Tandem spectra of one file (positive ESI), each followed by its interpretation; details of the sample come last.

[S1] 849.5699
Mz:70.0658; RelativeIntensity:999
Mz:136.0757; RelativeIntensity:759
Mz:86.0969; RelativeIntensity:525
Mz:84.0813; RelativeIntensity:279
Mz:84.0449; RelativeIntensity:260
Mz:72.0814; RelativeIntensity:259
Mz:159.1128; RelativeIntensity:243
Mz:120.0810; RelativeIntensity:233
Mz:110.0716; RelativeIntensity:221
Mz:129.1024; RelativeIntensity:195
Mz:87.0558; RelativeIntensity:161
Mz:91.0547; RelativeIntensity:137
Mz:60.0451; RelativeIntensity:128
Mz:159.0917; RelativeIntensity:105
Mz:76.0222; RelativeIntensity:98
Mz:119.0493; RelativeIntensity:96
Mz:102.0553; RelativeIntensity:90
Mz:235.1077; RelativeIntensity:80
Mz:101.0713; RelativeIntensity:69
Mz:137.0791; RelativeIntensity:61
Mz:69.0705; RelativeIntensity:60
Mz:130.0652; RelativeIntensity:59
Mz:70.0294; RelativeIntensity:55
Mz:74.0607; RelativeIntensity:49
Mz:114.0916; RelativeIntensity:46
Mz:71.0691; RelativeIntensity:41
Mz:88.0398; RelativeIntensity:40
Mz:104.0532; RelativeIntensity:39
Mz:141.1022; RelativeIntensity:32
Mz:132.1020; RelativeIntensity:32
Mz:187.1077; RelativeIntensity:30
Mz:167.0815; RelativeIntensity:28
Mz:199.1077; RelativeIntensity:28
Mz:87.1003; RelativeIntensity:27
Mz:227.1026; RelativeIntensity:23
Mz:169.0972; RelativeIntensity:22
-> By mass alone: 159.0917 C10H11N2+, 130.0652 C9H8N+, 129.1024 C6H13N2O+, 120.0810 C8H10N+, 110.0716 C5H8N3+, 102.0553 C4H8NO2+, 101.0713 C4H9N2O+, 91.0547 C7H7+, 87.0558 C3H7N2O+, 86.0969 C5H12N+, 84.0813 C5H10N+, 84.0449 C4H6NO+, 72.0814 C4H10N+, 70.0658 C4H8N+, 70.0294 C3H4NO+, 69.0705 C5H9+, 60.0451 C2H6NO+. Possible markers: 120.0810 (phenylalanine immonium), 110.0716 (histidine immonium), 86.0969 (leucine or isoleucine immonium). RT 20.3 min.

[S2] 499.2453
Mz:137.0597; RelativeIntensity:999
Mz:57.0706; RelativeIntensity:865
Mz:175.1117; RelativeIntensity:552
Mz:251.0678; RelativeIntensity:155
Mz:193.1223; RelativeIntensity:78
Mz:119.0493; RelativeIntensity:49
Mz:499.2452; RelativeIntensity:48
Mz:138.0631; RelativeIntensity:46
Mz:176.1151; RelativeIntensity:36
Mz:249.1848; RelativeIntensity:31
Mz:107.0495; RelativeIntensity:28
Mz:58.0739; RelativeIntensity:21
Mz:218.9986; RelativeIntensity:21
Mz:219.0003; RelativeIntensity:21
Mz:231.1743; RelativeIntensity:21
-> By mass alone: 57.0706 C4H9+. RT 20.1 min.

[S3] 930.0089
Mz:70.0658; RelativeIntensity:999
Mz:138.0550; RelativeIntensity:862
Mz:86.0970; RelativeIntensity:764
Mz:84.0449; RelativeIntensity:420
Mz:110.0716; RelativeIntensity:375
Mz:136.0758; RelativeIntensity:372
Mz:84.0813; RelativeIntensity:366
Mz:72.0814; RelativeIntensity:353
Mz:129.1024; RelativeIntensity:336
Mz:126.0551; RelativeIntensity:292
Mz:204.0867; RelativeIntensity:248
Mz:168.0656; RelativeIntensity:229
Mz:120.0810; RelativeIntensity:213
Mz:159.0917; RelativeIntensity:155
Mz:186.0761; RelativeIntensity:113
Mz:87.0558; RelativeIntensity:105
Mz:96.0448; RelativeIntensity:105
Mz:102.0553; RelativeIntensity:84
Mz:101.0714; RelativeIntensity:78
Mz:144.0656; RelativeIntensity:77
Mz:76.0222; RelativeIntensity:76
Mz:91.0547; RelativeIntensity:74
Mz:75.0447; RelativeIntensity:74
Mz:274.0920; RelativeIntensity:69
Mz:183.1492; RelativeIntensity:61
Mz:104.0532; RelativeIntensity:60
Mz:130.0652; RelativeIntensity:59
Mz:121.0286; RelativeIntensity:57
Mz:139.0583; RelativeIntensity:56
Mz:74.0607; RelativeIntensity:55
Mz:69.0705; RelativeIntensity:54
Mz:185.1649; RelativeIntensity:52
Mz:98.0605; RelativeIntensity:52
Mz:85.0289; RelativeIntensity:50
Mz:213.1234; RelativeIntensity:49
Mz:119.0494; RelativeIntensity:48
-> By mass alone: 159.0917 C10H11N2+, 144.0656 C6H10NO3+, 136.0758 C8H10NO+, 130.0652 C9H8N+, 129.1024 C6H13N2O+, 126.0551 C6H8NO2+, 120.0810 C8H10N+, 110.0716 C5H8N3+, 102.0553 C4H8NO2+, 101.0714 C4H9N2O+, 98.0605 C5H8NO+, 96.0448 C5H6NO+, 91.0547 C7H7+, 87.0558 C3H7N2O+, 86.0970 C5H12N+, 85.0289 C4H5O2+, 84.0813 C5H10N+, 84.0449 C4H6NO+, 75.0447 C3H7O2+, 74.0607 C3H8NO+, 72.0814 C4H10N+, 70.0658 C4H8N+, 69.0705 C5H9+. Possible markers: 159.0917 (tryptophan immonium), 136.0758 (tyrosine immonium), 120.0810 (phenylalanine immonium). RT 22.7 min.

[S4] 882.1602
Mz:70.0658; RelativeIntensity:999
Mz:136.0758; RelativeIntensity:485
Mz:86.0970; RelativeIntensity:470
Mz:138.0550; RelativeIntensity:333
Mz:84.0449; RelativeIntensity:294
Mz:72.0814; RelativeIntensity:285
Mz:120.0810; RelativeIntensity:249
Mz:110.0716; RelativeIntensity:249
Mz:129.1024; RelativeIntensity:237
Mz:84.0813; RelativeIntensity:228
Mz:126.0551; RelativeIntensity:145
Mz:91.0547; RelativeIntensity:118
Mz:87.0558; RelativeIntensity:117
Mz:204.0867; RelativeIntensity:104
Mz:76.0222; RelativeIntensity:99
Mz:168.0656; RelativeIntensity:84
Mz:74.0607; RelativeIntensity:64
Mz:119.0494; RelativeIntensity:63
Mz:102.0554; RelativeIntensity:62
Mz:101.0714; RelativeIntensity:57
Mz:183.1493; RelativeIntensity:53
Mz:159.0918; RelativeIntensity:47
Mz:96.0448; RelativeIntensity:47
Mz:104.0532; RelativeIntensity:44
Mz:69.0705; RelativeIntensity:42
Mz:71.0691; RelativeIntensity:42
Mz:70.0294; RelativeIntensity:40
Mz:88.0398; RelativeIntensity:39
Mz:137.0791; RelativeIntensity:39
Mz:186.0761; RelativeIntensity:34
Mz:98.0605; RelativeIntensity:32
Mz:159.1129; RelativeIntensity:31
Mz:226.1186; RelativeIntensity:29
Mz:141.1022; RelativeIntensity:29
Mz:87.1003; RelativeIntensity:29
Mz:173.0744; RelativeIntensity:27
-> By mass alone: 136.0758 C8H10NO+, 129.1024 C6H13N2O+, 126.0551 C6H8NO2+, 120.0810 C8H10N+, 110.0716 C5H8N3+, 102.0554 C4H8NO2+, 101.0714 C4H9N2O+, 91.0547 C7H7+, 87.0558 C3H7N2O+, 86.0970 C5H12N+, 84.0813 C5H10N+, 84.0449 C4H6NO+, 74.0607 C3H8NO+, 72.0814 C4H10N+, 70.0658 C4H8N+. Possible markers: 136.0758 (tyrosine immonium), 120.0810 (phenylalanine immonium), 110.0716 (histidine immonium). RT 21.6 min.

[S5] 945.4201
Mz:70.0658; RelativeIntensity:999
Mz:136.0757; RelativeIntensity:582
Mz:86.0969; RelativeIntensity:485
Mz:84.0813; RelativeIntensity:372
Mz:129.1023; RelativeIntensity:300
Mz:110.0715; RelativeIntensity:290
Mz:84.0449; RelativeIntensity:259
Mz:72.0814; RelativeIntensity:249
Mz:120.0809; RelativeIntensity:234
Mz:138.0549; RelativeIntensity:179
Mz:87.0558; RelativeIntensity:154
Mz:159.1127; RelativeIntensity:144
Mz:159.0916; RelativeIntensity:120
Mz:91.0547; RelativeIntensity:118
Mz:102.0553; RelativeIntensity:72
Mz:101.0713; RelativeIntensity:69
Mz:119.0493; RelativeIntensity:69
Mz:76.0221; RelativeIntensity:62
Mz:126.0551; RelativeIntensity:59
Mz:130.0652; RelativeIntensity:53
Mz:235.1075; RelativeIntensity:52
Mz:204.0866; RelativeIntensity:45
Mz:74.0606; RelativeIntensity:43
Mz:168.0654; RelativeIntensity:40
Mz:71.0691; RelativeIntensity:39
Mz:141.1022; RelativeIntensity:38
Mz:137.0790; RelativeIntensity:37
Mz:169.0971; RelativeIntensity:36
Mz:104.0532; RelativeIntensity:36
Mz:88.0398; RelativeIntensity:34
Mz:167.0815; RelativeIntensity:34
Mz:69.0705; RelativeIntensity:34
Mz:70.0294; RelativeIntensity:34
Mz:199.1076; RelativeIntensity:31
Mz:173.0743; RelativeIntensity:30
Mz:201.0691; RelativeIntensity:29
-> By mass alone: 159.0916 C10H11N2+, 130.0652 C9H8N+, 129.1023 C6H13N2O+, 126.0551 C6H8NO2+, 120.0809 C8H10N+, 110.0715 C5H8N3+, 102.0553 C4H8NO2+, 101.0713 C4H9N2O+, 91.0547 C7H7+, 87.0558 C3H7N2O+, 86.0969 C5H12N+, 84.0813 C5H10N+, 84.0449 C4H6NO+, 72.0814 C4H10N+, 70.0658 C4H8N+. Possible markers: 120.0809 (phenylalanine immonium), 110.0715 (histidine immonium), 86.0969 (leucine or isoleucine immonium). RT 20.2 min.

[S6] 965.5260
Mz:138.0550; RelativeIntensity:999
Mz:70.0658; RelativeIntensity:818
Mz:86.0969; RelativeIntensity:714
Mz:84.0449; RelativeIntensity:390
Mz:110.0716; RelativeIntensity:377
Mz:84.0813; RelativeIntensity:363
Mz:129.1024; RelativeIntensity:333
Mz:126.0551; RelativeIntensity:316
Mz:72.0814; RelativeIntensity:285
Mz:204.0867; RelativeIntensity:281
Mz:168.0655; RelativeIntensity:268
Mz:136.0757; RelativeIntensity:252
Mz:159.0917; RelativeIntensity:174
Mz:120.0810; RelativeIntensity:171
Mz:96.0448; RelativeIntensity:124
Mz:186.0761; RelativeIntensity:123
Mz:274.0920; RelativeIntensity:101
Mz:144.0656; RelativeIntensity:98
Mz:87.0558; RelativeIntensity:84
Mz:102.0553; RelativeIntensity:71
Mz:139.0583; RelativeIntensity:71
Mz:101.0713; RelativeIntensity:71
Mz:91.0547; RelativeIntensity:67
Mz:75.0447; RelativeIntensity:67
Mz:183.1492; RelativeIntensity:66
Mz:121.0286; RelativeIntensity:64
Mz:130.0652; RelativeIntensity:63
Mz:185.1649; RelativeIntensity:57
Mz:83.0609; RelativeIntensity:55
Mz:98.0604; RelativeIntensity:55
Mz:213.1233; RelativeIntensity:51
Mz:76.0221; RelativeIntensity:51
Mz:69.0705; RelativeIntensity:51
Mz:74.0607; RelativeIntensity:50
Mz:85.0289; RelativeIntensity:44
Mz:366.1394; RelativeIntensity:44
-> By mass alone: 159.0917 C10H11N2+, 144.0656 C6H10NO3+, 130.0652 C9H8N+, 129.1024 C6H13N2O+, 126.0551 C6H8NO2+, 120.0810 C8H10N+, 110.0716 C5H8N3+, 102.0553 C4H8NO2+, 101.0713 C4H9N2O+, 98.0604 C5H8NO+, 96.0448 C5H6NO+, 91.0547 C7H7+, 87.0558 C3H7N2O+, 86.0969 C5H12N+, 84.0813 C5H10N+, 84.0449 C4H6NO+, 83.0609 C4H7N2+, 75.0447 C3H7O2+, 74.0607 C3H8NO+, 72.0814 C4H10N+, 70.0658 C4H8N+, 69.0705 C5H9+. Possible markers: 159.0917 (tryptophan immonium), 120.0810 (phenylalanine immonium), 110.0716 (histidine immonium). RT 22.8 min.

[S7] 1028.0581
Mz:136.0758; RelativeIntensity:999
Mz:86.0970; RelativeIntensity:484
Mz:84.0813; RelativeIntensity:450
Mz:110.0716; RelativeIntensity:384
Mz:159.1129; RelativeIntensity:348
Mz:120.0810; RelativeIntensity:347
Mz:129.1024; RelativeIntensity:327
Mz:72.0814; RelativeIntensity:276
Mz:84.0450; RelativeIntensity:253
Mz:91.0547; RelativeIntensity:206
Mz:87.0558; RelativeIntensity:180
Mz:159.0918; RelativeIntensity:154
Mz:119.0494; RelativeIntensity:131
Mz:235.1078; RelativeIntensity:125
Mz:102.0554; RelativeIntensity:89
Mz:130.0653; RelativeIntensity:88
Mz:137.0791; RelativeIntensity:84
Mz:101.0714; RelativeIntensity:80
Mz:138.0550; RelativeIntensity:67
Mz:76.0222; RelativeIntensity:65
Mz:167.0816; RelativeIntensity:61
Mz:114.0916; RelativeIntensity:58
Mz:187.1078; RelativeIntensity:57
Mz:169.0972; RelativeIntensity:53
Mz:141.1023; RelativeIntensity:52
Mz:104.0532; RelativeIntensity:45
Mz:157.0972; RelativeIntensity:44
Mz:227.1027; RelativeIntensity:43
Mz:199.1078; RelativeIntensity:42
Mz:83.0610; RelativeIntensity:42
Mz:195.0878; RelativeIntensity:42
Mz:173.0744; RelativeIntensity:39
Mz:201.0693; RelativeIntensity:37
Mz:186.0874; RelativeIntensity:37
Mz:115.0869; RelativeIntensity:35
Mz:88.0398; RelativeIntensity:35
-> By mass alone: 159.0918 C10H11N2+, 136.0758 C8H10NO+, 130.0653 C9H8N+, 129.1024 C6H13N2O+, 120.0810 C8H10N+, 114.0916 C6H12NO+, 110.0716 C5H8N3+, 102.0554 C4H8NO2+, 101.0714 C4H9N2O+, 91.0547 C7H7+, 87.0558 C3H7N2O+, 86.0970 C5H12N+, 84.0813 C5H10N+, 84.0450 C4H6NO+, 72.0814 C4H10N+. Possible markers: 159.0918 (tryptophan immonium), 136.0758 (tyrosine immonium), 120.0810 (phenylalanine immonium). RT 20.6 min.

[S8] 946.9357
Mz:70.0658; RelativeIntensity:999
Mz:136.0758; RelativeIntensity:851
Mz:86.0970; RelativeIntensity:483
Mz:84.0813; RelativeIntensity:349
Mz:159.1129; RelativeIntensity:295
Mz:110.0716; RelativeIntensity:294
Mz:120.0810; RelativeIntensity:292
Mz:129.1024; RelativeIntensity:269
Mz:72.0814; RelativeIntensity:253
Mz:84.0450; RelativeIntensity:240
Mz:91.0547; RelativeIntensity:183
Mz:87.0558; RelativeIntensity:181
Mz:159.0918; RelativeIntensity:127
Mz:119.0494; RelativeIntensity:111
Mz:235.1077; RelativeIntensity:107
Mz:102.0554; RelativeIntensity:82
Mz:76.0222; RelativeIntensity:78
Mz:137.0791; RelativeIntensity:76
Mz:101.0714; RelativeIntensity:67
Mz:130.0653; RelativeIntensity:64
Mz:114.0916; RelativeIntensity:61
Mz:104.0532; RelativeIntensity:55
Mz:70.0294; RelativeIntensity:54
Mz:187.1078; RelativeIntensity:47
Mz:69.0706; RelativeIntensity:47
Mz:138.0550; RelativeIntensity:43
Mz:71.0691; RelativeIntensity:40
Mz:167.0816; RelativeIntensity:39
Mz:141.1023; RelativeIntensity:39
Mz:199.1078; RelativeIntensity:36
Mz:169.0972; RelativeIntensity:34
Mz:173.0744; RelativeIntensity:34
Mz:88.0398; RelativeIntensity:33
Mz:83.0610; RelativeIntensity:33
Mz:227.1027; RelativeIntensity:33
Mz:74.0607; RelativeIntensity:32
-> By mass alone: 159.0918 C10H11N2+, 136.0758 C8H10NO+, 130.0653 C9H8N+, 129.1024 C6H13N2O+, 120.0810 C8H10N+, 114.0916 C6H12NO+, 110.0716 C5H8N3+, 102.0554 C4H8NO2+, 101.0714 C4H9N2O+, 91.0547 C7H7+, 87.0558 C3H7N2O+, 86.0970 C5H12N+, 84.0813 C5H10N+, 84.0450 C4H6NO+, 72.0814 C4H10N+, 70.0658 C4H8N+, 70.0294 C3H4NO+. Possible markers: 136.0758 (tyrosine immonium), 120.0810 (phenylalanine immonium), 110.0716 (histidine immonium). RT 20.7 min.

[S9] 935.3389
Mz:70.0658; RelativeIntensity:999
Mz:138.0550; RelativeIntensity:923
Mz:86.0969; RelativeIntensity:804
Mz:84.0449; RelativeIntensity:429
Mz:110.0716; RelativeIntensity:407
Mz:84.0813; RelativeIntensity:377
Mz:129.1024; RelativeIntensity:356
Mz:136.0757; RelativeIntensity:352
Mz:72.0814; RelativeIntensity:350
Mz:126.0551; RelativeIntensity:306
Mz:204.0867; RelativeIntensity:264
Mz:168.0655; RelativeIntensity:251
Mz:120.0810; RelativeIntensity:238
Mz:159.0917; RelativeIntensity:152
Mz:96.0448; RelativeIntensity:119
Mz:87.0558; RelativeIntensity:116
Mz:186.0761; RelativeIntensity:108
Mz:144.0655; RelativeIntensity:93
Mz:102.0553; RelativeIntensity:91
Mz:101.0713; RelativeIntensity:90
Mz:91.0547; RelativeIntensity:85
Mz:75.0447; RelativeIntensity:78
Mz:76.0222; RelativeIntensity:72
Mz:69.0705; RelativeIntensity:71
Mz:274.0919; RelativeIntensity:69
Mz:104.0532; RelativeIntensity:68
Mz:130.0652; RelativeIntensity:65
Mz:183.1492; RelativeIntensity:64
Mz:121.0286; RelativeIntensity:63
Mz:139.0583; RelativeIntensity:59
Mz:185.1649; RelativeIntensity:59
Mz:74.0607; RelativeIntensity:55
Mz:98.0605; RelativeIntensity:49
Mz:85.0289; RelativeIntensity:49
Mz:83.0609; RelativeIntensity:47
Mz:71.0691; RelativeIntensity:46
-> By mass alone: 159.0917 C10H11N2+, 144.0655 C6H10NO3+, 130.0652 C9H8N+, 129.1024 C6H13N2O+, 126.0551 C6H8NO2+, 120.0810 C8H10N+, 110.0716 C5H8N3+, 102.0553 C4H8NO2+, 101.0713 C4H9N2O+, 96.0448 C5H6NO+, 91.0547 C7H7+, 87.0558 C3H7N2O+, 86.0969 C5H12N+, 84.0813 C5H10N+, 84.0449 C4H6NO+, 75.0447 C3H7O2+, 74.0607 C3H8NO+, 72.0814 C4H10N+, 70.0658 C4H8N+, 69.0705 C5H9+. Possible markers: 159.0917 (tryptophan immonium), 120.0810 (phenylalanine immonium), 110.0716 (histidine immonium). RT 22.7 min.

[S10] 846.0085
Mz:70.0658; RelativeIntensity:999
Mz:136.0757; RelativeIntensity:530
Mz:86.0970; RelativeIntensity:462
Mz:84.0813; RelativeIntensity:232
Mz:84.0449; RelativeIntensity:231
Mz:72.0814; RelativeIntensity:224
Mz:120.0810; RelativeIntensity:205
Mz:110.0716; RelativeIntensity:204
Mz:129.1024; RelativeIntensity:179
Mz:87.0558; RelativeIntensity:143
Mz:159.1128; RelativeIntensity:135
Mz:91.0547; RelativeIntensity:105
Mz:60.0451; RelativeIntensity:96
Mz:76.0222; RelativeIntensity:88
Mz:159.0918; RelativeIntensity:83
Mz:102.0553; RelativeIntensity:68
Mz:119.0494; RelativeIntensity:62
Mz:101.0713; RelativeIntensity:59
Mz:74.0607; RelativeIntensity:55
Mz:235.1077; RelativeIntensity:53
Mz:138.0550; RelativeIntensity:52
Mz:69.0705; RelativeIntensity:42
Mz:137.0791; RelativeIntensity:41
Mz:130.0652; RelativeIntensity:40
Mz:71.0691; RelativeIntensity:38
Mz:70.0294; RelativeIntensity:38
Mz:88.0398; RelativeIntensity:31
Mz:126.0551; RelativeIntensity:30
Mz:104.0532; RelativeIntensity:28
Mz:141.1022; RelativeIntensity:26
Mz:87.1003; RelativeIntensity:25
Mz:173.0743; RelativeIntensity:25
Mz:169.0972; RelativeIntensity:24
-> By mass alone: 159.0918 C10H11N2+, 129.1024 C6H13N2O+, 120.0810 C8H10N+, 110.0716 C5H8N3+, 102.0553 C4H8NO2+, 101.0713 C4H9N2O+, 91.0547 C7H7+, 87.0558 C3H7N2O+, 86.0970 C5H12N+, 84.0813 C5H10N+, 84.0449 C4H6NO+, 74.0607 C3H8NO+, 72.0814 C4H10N+, 70.0658 C4H8N+, 60.0451 C2H6NO+. Possible markers: 120.0810 (phenylalanine immonium), 110.0716 (histidine immonium), 86.0970 (leucine or isoleucine immonium). RT 20.3 min.

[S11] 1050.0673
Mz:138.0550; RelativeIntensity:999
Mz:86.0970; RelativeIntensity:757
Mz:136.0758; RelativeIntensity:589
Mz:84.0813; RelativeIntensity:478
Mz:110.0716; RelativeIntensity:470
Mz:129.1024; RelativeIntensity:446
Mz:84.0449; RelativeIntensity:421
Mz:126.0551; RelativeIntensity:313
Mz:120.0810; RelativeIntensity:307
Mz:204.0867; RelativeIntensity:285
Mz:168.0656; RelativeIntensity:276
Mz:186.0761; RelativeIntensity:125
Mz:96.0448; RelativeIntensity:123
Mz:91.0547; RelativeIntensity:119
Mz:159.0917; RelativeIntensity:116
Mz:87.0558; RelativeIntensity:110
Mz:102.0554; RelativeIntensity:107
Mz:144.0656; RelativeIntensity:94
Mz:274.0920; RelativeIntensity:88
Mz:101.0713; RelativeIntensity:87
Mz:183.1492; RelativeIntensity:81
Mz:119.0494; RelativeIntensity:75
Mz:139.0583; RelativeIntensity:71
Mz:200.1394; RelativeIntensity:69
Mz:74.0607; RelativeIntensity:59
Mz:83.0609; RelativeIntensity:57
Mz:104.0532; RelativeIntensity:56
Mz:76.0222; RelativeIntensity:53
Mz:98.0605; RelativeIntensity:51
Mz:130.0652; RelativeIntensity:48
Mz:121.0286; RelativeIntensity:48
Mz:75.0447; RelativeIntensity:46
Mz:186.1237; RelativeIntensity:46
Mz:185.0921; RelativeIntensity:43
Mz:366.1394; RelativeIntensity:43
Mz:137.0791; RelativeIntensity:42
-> By mass alone: 159.0917 C10H11N2+, 144.0656 C6H10NO3+, 129.1024 C6H13N2O+, 126.0551 C6H8NO2+, 120.0810 C8H10N+, 110.0716 C5H8N3+, 102.0554 C4H8NO2+, 101.0713 C4H9N2O+, 98.0605 C5H8NO+, 96.0448 C5H6NO+, 91.0547 C7H7+, 87.0558 C3H7N2O+, 86.0970 C5H12N+, 84.0813 C5H10N+, 84.0449 C4H6NO+, 83.0609 C4H7N2+, 74.0607 C3H8NO+. Possible markers: 120.0810 (phenylalanine immonium), 110.0716 (histidine immonium), 86.0970 (leucine or isoleucine immonium). RT 22.4 min.

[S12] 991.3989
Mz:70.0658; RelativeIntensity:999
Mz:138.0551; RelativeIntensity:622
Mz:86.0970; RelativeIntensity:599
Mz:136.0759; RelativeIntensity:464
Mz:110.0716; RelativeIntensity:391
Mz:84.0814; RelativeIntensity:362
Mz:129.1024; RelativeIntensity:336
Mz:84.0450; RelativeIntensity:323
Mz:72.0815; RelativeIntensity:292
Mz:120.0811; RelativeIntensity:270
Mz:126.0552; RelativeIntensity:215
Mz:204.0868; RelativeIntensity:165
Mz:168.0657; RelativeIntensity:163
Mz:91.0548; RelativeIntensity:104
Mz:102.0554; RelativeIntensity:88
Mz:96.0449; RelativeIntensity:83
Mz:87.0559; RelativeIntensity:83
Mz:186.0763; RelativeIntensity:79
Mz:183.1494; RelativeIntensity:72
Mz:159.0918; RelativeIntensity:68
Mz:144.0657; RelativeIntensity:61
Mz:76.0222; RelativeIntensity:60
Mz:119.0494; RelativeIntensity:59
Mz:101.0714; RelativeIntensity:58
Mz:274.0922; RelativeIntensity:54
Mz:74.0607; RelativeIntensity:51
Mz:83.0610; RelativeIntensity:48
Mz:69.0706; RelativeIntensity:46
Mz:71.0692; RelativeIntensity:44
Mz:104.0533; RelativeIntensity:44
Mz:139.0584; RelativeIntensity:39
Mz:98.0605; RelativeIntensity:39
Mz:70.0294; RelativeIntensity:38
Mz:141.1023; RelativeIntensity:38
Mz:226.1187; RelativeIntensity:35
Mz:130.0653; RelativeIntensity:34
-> By mass alone: 159.0918 C10H11N2+, 144.0657 C6H10NO3+, 138.0551 C7H8NO2+, 136.0759 C8H10NO+, 129.1024 C6H13N2O+, 126.0552 C6H8NO2+, 120.0811 C8H10N+, 110.0716 C5H8N3+, 102.0554 C4H8NO2+, 101.0714 C4H9N2O+, 96.0449 C5H6NO+, 91.0548 C7H7+, 87.0559 C3H7N2O+, 86.0970 C5H12N+, 84.0814 C5H10N+, 84.0450 C4H6NO+, 74.0607 C3H8NO+, 72.0815 C4H10N+, 70.0658 C4H8N+. Possible markers: 136.0759 (tyrosine immonium), 120.0811 (phenylalanine immonium), 110.0716 (histidine immonium). RT 22.1 min.

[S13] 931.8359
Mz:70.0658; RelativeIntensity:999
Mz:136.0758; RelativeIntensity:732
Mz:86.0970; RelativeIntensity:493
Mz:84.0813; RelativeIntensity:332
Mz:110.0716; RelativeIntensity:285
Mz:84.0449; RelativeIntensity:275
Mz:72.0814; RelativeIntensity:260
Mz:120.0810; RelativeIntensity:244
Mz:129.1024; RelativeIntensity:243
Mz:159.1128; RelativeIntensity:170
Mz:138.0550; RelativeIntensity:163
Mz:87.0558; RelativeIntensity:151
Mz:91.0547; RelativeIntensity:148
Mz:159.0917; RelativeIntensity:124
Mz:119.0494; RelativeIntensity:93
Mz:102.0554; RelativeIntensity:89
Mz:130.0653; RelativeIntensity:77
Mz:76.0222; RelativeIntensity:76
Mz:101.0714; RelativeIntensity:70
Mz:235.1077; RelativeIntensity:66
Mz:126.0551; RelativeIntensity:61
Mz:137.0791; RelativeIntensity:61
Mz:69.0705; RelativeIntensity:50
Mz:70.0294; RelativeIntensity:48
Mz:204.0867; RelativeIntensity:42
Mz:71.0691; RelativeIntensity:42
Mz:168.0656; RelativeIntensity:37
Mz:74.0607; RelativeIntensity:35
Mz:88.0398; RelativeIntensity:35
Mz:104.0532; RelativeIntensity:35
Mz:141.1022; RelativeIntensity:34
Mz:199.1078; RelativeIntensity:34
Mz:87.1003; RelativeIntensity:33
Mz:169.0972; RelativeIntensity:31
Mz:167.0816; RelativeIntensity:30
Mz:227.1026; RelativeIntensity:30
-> By mass alone: 159.0917 C10H11N2+, 130.0653 C9H8N+, 129.1024 C6H13N2O+, 126.0551 C6H8NO2+, 120.0810 C8H10N+, 110.0716 C5H8N3+, 102.0554 C4H8NO2+, 101.0714 C4H9N2O+, 91.0547 C7H7+, 87.0558 C3H7N2O+, 86.0970 C5H12N+, 84.0813 C5H10N+, 84.0449 C4H6NO+, 72.0814 C4H10N+, 70.0658 C4H8N+, 69.0705 C5H9+. Possible markers: 120.0810 (phenylalanine immonium), 110.0716 (histidine immonium), 86.0970 (leucine or isoleucine immonium). RT 20.6 min.

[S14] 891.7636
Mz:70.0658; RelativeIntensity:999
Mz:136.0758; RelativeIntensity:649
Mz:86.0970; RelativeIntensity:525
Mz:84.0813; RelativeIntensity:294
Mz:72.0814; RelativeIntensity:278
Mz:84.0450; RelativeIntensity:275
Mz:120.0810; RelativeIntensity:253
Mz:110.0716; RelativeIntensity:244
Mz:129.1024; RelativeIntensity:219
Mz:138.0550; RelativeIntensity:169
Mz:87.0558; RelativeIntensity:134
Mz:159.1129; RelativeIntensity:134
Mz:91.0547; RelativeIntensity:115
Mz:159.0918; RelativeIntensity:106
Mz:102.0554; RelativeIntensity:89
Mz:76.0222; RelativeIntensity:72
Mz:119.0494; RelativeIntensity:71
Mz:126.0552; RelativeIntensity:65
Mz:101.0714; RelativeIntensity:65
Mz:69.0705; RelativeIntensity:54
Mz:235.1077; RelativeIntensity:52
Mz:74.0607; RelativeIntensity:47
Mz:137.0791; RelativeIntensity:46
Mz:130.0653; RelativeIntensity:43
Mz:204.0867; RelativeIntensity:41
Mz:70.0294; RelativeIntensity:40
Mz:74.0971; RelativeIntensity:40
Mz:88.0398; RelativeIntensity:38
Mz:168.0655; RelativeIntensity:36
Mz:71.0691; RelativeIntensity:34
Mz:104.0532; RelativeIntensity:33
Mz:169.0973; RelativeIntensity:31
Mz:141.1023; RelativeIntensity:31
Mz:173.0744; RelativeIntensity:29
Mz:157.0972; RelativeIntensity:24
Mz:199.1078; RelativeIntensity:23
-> By mass alone: 159.0918 C10H11N2+, 136.0758 C8H10NO+, 129.1024 C6H13N2O+, 126.0552 C6H8NO2+, 120.0810 C8H10N+, 110.0716 C5H8N3+, 102.0554 C4H8NO2+, 101.0714 C4H9N2O+, 91.0547 C7H7+, 87.0558 C3H7N2O+, 86.0970 C5H12N+, 84.0813 C5H10N+, 84.0450 C4H6NO+, 72.0814 C4H10N+, 70.0658 C4H8N+, 69.0705 C5H9+. Possible markers: 136.0758 (tyrosine immonium), 120.0810 (phenylalanine immonium), 110.0716 (histidine immonium). RT 21.0 min.

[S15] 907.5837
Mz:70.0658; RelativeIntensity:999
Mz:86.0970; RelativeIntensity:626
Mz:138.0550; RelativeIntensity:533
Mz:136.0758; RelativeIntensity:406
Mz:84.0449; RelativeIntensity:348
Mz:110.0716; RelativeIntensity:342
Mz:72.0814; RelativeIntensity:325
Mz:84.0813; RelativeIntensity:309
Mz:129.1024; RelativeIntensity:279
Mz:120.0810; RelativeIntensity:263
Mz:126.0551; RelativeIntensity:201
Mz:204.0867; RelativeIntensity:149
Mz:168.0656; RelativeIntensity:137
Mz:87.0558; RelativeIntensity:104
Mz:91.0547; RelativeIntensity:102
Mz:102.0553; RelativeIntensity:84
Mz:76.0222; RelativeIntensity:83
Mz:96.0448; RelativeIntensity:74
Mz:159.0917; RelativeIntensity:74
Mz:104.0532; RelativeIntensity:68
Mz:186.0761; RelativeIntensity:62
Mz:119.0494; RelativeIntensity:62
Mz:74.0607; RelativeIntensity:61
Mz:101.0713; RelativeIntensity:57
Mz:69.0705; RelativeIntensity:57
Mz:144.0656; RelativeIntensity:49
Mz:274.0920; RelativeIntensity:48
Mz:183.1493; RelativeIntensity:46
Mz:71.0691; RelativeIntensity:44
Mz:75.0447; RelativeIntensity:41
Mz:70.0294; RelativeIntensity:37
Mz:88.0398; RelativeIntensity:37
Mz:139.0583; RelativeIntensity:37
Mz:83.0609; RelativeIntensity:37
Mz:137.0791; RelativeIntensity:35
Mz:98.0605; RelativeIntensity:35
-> By mass alone: 159.0917 C10H11N2+, 129.1024 C6H13N2O+, 126.0551 C6H8NO2+, 120.0810 C8H10N+, 110.0716 C5H8N3+, 102.0553 C4H8NO2+, 101.0713 C4H9N2O+, 96.0448 C5H6NO+, 91.0547 C7H7+, 87.0558 C3H7N2O+, 86.0970 C5H12N+, 84.0813 C5H10N+, 84.0449 C4H6NO+, 74.0607 C3H8NO+, 72.0814 C4H10N+, 70.0658 C4H8N+, 69.0705 C5H9+. Possible markers: 120.0810 (phenylalanine immonium), 110.0716 (histidine immonium), 86.0970 (leucine or isoleucine immonium). RT 22.5 min.

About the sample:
Organism or sample type: Vipera
Mass spectrometer: Q Exactive HF
Preparation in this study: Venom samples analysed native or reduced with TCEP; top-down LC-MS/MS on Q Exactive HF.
Treatment: reduced with TCEP
Material: venom
Dataset: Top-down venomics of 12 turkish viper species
Keywords: Venom, Top-down proteomics, Top-down venomics
Repository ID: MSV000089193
